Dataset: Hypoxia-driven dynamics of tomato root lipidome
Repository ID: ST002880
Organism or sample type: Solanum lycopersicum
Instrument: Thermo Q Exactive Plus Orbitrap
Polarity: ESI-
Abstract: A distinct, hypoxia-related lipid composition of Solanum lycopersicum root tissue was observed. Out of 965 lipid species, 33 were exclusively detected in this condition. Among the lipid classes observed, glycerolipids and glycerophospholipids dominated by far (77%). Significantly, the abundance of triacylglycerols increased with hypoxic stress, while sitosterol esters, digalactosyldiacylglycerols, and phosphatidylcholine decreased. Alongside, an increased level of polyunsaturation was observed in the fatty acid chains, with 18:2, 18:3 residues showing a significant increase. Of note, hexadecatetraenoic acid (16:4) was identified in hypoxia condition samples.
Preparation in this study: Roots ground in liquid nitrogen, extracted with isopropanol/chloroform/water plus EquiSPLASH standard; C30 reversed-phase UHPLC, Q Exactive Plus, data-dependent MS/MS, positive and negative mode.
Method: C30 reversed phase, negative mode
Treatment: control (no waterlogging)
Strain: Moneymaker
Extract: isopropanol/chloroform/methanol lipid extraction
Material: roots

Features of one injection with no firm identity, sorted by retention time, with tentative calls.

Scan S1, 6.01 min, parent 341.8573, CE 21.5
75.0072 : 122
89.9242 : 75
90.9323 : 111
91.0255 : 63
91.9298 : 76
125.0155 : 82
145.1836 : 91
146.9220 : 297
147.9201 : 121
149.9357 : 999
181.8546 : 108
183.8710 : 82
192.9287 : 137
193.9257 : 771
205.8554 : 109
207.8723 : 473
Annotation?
Likely inorganic or metal-containing ion.

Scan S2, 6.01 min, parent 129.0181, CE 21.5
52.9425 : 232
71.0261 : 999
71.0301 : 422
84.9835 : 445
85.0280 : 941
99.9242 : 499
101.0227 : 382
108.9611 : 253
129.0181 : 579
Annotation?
Likely inorganic or metal-containing ion. A better scan would help confirm this. The spectrum may be mixed.

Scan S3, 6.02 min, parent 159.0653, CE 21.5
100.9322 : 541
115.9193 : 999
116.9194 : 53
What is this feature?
Likely inorganic or metal-containing ion. The spectrum may be mixed.

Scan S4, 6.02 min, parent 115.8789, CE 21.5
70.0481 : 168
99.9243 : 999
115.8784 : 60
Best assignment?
Likely inorganic or metal-containing ion. A better scan would help confirm this. The spectrum may be mixed.

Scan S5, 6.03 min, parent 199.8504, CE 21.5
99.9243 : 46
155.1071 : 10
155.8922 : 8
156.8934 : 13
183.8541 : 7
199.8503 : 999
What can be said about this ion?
Likely inorganic or metal-containing ion.

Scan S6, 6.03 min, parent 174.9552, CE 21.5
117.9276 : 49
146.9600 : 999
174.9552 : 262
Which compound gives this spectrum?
Likely inorganic or metal-containing ion.

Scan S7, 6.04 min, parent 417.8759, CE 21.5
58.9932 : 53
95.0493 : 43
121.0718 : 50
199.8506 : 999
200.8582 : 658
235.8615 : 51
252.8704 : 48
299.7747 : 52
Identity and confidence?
Likely inorganic or metal-containing ion.

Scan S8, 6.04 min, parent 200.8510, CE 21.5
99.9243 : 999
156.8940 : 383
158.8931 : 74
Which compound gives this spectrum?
Likely inorganic or metal-containing ion. A better scan would help confirm this. The spectrum may be mixed.

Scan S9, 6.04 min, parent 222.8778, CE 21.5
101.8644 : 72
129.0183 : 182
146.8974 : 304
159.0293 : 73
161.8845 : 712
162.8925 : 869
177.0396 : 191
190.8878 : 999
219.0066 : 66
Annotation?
Likely inorganic or metal-containing ion.

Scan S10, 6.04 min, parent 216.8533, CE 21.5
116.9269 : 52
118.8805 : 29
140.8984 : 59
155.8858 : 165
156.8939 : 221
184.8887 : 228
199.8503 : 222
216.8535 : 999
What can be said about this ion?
Likely inorganic or metal-containing ion.

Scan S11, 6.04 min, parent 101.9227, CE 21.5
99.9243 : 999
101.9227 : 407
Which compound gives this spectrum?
Likely inorganic or metal-containing ion. A better scan would help confirm this. The spectrum may be mixed.

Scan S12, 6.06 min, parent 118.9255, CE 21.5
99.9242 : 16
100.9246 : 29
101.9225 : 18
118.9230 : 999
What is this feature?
Likely inorganic or metal-containing ion.

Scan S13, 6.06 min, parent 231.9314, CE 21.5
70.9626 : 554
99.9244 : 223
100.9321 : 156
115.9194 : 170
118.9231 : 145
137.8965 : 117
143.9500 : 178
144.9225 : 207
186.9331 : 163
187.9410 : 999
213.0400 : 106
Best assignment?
Likely inorganic or metal-containing ion.

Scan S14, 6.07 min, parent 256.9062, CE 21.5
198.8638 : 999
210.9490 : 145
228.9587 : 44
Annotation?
Likely inorganic or metal-containing ion. A better scan would help confirm this.

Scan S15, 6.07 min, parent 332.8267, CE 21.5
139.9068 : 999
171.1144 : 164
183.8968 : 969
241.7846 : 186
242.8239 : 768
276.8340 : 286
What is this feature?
Likely inorganic or metal-containing ion.

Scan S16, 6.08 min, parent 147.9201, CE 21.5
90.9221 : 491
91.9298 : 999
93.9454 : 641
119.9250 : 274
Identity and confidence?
Likely inorganic or metal-containing ion.

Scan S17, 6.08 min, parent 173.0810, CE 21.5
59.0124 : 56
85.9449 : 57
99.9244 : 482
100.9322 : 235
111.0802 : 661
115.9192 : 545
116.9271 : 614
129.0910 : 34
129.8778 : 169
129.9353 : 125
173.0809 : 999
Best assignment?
Likely inorganic or metal-containing ion.

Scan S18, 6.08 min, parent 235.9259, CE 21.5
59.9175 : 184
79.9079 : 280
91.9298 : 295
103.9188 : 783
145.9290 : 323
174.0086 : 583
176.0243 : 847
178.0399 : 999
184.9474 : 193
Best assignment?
Likely inorganic or metal-containing ion. A better scan would help confirm this.

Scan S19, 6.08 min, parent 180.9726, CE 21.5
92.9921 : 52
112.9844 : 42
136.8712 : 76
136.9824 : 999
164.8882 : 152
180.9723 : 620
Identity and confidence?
Likely inorganic or metal-containing ion.

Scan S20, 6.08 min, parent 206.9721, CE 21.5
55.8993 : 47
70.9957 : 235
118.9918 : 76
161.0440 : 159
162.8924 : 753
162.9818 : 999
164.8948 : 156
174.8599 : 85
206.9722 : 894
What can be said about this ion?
Likely inorganic or metal-containing ion. The spectrum may be mixed.

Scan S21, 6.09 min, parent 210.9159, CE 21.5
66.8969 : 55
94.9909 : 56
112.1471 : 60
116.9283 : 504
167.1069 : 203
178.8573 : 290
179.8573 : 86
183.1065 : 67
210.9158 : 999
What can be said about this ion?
Likely inorganic or metal-containing ion.

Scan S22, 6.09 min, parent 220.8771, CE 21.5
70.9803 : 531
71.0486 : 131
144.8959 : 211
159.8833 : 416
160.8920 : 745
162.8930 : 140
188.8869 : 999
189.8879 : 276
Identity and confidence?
Likely inorganic or metal-containing ion.
